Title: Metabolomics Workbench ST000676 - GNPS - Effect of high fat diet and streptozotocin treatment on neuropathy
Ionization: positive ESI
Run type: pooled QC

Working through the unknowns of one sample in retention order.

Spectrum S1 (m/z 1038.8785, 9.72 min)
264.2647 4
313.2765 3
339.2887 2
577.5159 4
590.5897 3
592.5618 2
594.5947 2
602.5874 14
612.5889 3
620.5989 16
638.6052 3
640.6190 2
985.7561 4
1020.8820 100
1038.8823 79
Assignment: Likely formula C62H119NO10 ([M+H]+, ion C62H120NO10+). Class: Sphingolipids. (p = 0.98).
Peak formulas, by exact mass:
- 1038.8823: C62H120NO10+ precursor
- 1020.8820: C62H118NO9+ (H2O lost)
- 620.5989: C40H78NO3+
- 602.5874: C40H76NO2+
Chance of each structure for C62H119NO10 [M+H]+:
- CCCCCCCCCCCCCC=CC(O)C(COC1OC(CO)C(O)C(O)C1OC(=O)CCCCCCCCCCCCCCC)NC(=O)C(O)CCCCCCCCCCCCCCCCCCCC, p=30%
- CCCCCCCCCCCC=CC(O)C(COC1OC(CO)C(O)C(O)C1OC(=O)CCCCCCCCCCCCCCC)NC(=O)C(O)CCCCCCCCCCCCCCCCCCCCCC, p=6%
- other, p=64%

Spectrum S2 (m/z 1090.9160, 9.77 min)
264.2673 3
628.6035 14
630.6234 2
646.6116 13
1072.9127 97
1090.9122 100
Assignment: Tentatively CCCCCCC=CCCCCCCCCCC(=O)OC1C(OCC(NC(=O)C(O)CCCCCCCCCCCCCCC=CCCCCCCCC)C(O)C=CCCCCCCCCCCC)OC(CO)C(O)C1O or a related isomer (C66H123NO10, [M+H]+). Class: Sphingolipids. (p = 0.53).
Peak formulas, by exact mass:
- 1090.9122: C66H124NO10+ precursor
- 1072.9127: C66H122NO9+ (H2O lost)
- 646.6116: C42H80NO3+
- 628.6035: C42H78NO2+
Chance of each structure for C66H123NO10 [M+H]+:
- CCCCCCC=CCCCCCCCCCC(=O)OC1C(OCC(NC(=O)C(O)CCCCCCCCCCCCC=CCCCCCCCC)C(O)C=CCCCCCCCCCCCCC)OC(CO)C(O)C1O, p=30%
- CCCCCCC=CCCCCCCCCCC(=O)OC1C(OCC(NC(=O)C(O)CCCCCCCCCCCCCCC=CCCCCCCCC)C(O)C=CCCCCCCCCCCC)OC(CO)C(O)C1O, p=5%
- other, p=65%

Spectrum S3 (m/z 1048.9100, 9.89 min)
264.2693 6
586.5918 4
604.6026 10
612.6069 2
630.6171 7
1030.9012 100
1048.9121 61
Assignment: Ion formula probably C64H122NO9+. Class: Sphingolipids. (p = 0.89).
Peak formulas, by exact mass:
- 1048.9121: C64H122NO9+ precursor
- 1030.9012: C64H120NO8+ (H2O lost)
- 630.6171: C42H80NO2+
- 604.6026: C40H78NO2+
- 264.2693: C18H34N+

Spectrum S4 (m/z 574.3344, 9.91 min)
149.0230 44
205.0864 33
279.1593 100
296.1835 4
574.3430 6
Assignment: Candidate ion formulas, none certain: C25H53NO11P+ (score 0.23, explains 92%); C30H49NNaO8+ (score 0.12, explains 92%); C32H48NO8+ (score 0.12, explains 92%).

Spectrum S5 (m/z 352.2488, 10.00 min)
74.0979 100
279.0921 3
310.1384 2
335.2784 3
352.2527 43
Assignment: Ion formula probably C20H34NO4+. This scan alone may not settle the call.

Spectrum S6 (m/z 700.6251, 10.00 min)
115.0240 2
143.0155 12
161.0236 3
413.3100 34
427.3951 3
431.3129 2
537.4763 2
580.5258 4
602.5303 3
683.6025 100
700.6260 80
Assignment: Tentatively octadecyl 3-(3-octadecoxy-3-oxopropyl)sulfanylpropanoate, CCCCCCCCCCCCCCCCCCOC(=O)CCSCCC(=O)OCCCCCCCCCCCCCCCCCC or a related isomer (C42H82O4S, [M+NH4]+). (p = 0.52).
Peak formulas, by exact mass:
- 700.6260: C42H86NO4S+ precursor
- 683.6025: C42H83O4S+ (NH3 lost)
- 143.0155: C6H7O2S+
Chance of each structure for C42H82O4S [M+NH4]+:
- octadecyl 3-(3-octadecoxy-3-oxopropyl)sulfanylpropanoate, CCCCCCCCCCCCCCCCCCOC(=O)CCSCCC(=O)OCCCCCCCCCCCCCCCCCC, p=52%
- CC(C)CCCCCCCCCCCCCCCOC(=O)CCSCCC(=O)OCCCCCCCCCCCCCCCC(C)C, p=11%
- other, p=37%

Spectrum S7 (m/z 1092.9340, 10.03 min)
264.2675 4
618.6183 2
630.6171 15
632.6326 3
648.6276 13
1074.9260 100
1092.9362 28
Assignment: Likely formula C66H125NO10 ([M+H]+, ion C66H126NO10+). Class: Sphingolipids. (p = 0.99).
Peak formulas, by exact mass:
- 1092.9362: C66H126NO10+ precursor
- 1074.9260: C66H124NO9+ (H2O lost)
- 648.6276: C42H82NO3+
- 630.6171: C42H80NO2+
Chance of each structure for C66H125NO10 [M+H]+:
- CCCCCCC=CCCCCCCCCCC(=O)OC1C(OCC(NC(=O)C(O)CCCCCCCCCCCCCCCCCCCCCC)C(O)C=CCCCCCCCCCCCCC)OC(CO)C(O)C1O, p=15%
- other, p=85%

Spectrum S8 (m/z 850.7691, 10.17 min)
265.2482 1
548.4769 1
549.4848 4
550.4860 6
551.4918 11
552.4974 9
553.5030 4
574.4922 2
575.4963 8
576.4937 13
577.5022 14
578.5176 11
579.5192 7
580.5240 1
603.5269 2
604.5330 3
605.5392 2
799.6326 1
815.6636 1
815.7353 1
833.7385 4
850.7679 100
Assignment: Ion formula probably C53H102NO6+. What was isolated is the M+2 isotope of that ion. (p = 0.54)

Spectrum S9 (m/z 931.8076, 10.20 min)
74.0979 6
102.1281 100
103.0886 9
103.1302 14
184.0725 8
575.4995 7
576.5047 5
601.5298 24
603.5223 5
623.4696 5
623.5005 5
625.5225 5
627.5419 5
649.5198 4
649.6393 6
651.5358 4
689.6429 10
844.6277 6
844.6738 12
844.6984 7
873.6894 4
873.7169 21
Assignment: Ion formula probably C57H107N2O7+. This ion alone may not settle the call. (p = 0.79).
Peak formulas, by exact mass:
- 844.6984: C52H94NO7+ (C5H13N lost)
- 649.6393: C45H81N2+
- 623.5005: C36H67N2O6+
- 601.5298: C38H69N2O3+
- 102.1281: C6H16N+

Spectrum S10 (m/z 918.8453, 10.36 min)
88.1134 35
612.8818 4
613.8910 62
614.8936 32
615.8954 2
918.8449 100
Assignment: Ion formula probably C58H112NO6+. This scan alone may not settle the call.

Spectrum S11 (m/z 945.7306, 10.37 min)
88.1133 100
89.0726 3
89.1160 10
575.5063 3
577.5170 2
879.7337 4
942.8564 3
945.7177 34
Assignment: Ion formula C59H102KO6+; adduct and structure open. This ion alone may not settle the call.

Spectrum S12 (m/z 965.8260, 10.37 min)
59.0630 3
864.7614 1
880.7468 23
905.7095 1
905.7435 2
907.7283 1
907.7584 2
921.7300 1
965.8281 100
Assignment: Ion formula probably C61H109N2O6+. This ion alone may not settle the call. (p = 0.65).
Peak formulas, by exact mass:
- 965.8281: C61H109N2O6+ precursor
- 880.7468: C60H98NO3+ (CH11NO3 lost)
- 864.7614: C60H98NO2+

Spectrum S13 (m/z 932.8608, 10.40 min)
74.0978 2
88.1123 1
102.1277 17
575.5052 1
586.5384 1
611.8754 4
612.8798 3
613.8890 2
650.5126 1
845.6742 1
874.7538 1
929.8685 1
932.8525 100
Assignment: Low-mass fragments fit 102.1277 C6H16N+, 88.1123 C5H14N+.

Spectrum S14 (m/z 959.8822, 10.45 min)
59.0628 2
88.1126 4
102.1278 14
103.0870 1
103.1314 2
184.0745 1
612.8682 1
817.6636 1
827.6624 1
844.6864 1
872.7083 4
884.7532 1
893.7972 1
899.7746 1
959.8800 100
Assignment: Ion formula probably C61H116NO6+. What was isolated is the M+1 isotope of that ion. (p = 0.79)

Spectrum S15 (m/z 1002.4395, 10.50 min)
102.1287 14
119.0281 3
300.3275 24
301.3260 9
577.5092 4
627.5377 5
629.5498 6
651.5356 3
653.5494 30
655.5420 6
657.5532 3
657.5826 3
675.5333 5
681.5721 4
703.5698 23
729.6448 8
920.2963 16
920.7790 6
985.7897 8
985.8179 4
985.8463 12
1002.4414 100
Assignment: Low-mass fragments fit 102.1287 C6H16N+.

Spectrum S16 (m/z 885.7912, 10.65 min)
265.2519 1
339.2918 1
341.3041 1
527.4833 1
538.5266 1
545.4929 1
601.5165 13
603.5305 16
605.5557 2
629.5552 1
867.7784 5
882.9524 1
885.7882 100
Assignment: Ion formula probably C57H105O6+.
Peak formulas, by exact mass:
- 885.7882: C57H105O6+ precursor
- 867.7784: C57H103O5+ (H2O lost)
- 603.5305: C39H71O4+
- 601.5165: C39H69O4+
- 545.4929: C36H65O3+
- 527.4833: C36H63O2+
- 341.3041: C21H41O3+

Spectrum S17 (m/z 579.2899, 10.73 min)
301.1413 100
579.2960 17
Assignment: Ion formula probably C32H44NaO8+. (p = 0.82)

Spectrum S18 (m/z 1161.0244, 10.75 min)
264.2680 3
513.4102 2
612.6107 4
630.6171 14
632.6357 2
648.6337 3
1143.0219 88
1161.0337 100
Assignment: Likely formula C72H137NO9 ([M+H]+, ion C72H138NO9+). (p = 0.76).
Peak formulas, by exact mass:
- 1161.0337: C72H138NO9+ precursor
- 1143.0219: C72H136NO8+ (H2O lost)

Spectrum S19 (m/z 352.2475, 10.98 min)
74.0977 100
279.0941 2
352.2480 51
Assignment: Ion formula C20H34NO4+; adduct and structure open. This scan alone may not settle the call.

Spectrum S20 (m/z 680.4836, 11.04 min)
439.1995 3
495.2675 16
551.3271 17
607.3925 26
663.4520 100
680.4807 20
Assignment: [M+NH4]+ of C42H63O4P; probably Tris(2,4-di-tert-butylphenyl)phosphate, CC(C)(C)c1ccc(OP(=O)(Oc2ccc(C(C)(C)C)cc2C(C)(C)C)Oc2ccc(C(C)(C)C)cc2C(C)(C)C)c(C(C)(C)C)c1 or a near isomer. (p = 0.75).
Peak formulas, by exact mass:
- 680.4807: C42H67NO4P+ precursor
- 663.4520: C42H64O4P+ (NH3 lost)
- 607.3925: C38H56O4P+ (C4H11N lost)
- 551.3271: C34H48O4P+
- 495.2675: C30H40O4P+
Chance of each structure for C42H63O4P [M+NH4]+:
- Tris(2,4-di-tert-butylphenyl)phosphate, CC(C)(C)c1ccc(OP(=O)(Oc2ccc(C(C)(C)C)cc2C(C)(C)C)Oc2ccc(C(C)(C)C)cc2C(C)(C)C)c(C(C)(C)C)c1, p=36%
- other, p=64%

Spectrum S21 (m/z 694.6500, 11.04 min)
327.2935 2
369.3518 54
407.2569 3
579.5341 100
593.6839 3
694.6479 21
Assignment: Ion formula probably C47H84NO2+. Class: Steroids and steroid derivatives. (p = 0.78).
Peak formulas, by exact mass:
- 694.6479: C47H84NO2+ precursor
- 579.5341: C40H69NO+•
- 369.3518: C27H45+

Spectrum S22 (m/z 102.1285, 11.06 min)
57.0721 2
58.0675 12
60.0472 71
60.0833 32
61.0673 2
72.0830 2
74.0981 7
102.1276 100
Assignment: Ion formula probably C6H16N+.
